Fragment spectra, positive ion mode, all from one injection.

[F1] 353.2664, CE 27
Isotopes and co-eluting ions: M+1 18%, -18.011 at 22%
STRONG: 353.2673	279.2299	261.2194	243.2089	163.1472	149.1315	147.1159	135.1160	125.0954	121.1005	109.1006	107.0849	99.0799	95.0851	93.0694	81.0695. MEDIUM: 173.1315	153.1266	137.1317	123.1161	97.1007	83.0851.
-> Likely formula C21H38O5 ([M+H-H2O]+, ion C21H37O4+). Retention 2.0 min.
Annotated peaks: 81.0695 = C6H9+; 83.0851 = C6H11+; 93.0694 = C7H9+; 95.0851 = C7H11+; 97.1007 = C7H13+; 99.0799 = C6H11O+; 107.0849 = C8H11+; 109.1006 = C8H13+; 121.1005 = C9H13+; 123.1161 = C9H15+; 125.0954 = C8H13O+; 135.1160 = C10H15+; 137.1317 = C10H17+; 147.1159 = C11H15+; 149.1315 = C11H17+; 153.1266 = C10H17O+; 163.1472 = C12H19+ loss of C9H18O4; 173.1315 = C13H17+ loss of C8H20O4; 243.2089 = C18H27+ loss of C3H10O4; 261.2194 = C18H29O+ loss of C3H8O3; 279.2299 = C18H31O2+ loss of C3H6O2; 353.2673 = C21H37O4+ precursor

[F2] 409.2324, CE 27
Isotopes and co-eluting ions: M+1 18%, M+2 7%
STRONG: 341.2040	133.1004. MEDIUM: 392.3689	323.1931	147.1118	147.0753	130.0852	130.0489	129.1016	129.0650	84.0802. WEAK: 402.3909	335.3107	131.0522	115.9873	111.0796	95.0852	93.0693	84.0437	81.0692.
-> Small ions: 133.1004 C10H13+, 84.0802 C5H10N+. Ranked ion formulas (unconfirmed): C21H33N2O6+ 0.24. Retention 2.0 min.

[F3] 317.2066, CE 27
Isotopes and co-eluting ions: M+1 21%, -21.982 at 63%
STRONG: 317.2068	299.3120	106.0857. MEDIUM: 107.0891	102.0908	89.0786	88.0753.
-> The ion is C18H30NaO3+. Another ion of the same compound would help confirm this. Retention 2.1 min.

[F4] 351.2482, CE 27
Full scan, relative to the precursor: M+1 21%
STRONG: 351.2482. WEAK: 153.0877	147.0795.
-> A weak lead: FA 18:1;O2 methyl ester, C19H36O4, [M+Na]+. Another ion of the same compound would help confirm this. Retention 2.1 min.
Annotated peaks: 147.0795 = C10H11O+; 153.0877 = C7H14NaO2+ loss of C12H22O2; 351.2482 = C19H36NaO4+ precursor

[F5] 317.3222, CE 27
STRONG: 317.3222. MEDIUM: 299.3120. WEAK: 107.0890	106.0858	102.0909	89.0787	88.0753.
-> The ion is C19H42NO2+. The selected precursor is its M+1 isotope peak. The spectrum may be mixed. Retention 2.1 min.

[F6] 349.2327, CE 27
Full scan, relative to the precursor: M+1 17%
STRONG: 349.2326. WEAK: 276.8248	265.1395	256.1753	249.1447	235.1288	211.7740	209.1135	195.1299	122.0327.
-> Best ion formula, uncertain: C19H34NaO4+. Retention 2.1 min.
Annotated peaks: 209.1135 = C10H18NaO3+ loss of C9H16O; 235.1288 = C12H20NaO3+ loss of C7H14O; 249.1447 = C13H22NaO3+ loss of C6H12O; 265.1395 = C13H22NaO4+ loss of C6H12; 349.2326 = C19H34NaO4+ precursor

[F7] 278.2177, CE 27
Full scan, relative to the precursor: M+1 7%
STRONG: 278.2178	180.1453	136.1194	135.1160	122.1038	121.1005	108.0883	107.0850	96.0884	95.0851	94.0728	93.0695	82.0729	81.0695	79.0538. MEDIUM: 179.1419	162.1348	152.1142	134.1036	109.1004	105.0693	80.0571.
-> Best ion formula, uncertain: C18H29O2+. The selected precursor is its M+1 isotope peak. Retention 2.1 min.

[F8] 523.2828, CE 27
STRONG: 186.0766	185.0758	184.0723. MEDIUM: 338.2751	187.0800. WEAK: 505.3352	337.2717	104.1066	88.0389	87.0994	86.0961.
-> A weak lead: LPS 18:2, C24H44NO9P, [M+H]+. The selected precursor is its M+1 isotope peak. The spectrum may be mixed. Retention 2.2 min.

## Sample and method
Source: Helicoverpa armigera
Instrument: Thermo Fusion Tribrid Orbitrap
Study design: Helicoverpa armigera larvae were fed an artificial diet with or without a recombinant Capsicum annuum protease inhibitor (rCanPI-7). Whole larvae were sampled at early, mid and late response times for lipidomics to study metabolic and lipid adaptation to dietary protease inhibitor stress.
Material: whole larvae
Method: positive mode
Time: mid response (12-24 h)
Treatment: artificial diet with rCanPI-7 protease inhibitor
Medium: artificial diet
Project: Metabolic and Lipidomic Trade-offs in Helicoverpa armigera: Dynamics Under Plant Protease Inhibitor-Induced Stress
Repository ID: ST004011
